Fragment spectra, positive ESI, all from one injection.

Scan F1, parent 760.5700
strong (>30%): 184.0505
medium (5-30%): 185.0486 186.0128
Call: Tentative composition C45H78NO8+. A better scan would help confirm this. It comes off at 19.2 min.

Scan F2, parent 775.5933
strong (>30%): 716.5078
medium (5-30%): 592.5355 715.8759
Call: Tentative composition C42H84N2O8P+. A better scan would help confirm this. It comes off at 19.4 min.

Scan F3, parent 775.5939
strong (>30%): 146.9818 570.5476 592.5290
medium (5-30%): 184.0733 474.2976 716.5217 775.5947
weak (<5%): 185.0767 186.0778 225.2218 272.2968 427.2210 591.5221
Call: Neutral losses: C3H9N to 716.5217. Tentative composition C42H84N2O8P+. A better scan would help confirm this. It comes off at 19.5 min.

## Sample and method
MS platform: LTQ Velos ETD
Study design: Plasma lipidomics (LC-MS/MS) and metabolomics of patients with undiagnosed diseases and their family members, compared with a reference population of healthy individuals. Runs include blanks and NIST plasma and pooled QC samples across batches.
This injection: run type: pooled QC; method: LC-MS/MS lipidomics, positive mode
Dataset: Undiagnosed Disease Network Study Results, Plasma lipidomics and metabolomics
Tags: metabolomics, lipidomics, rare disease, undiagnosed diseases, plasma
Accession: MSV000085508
